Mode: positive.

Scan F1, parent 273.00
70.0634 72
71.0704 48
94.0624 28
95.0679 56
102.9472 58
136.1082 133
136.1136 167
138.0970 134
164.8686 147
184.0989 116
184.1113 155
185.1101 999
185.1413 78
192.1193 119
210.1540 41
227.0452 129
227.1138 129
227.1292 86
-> Reads as inorganic or metal-containing ion. A better scan would help confirm this. The spectrum may be mixed. RT = 223 s

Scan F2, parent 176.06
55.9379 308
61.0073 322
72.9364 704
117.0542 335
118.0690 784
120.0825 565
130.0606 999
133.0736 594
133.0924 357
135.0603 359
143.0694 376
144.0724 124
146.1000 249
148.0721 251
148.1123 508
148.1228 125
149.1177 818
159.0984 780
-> Reads as inorganic or metal-containing ion. A better scan would help confirm this. RT = 223 s

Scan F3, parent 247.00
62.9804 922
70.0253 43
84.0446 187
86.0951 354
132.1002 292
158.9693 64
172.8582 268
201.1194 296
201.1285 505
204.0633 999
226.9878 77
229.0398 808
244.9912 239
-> Reads as inorganic or metal-containing ion. A better scan would help confirm this. RT = 223 s

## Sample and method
Organism: Mus musculus
Acquired on: ABI Sciex 5600 TripleTOF
Study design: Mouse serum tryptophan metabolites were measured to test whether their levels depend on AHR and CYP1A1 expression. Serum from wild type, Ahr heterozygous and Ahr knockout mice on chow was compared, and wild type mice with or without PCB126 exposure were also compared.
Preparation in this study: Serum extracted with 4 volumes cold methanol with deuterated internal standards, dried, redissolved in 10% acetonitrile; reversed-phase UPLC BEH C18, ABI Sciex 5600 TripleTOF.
Sample metadata: genotype: Ahr heterozygous (Ahr+/-); treatment: none (chow diet); material: serum
Data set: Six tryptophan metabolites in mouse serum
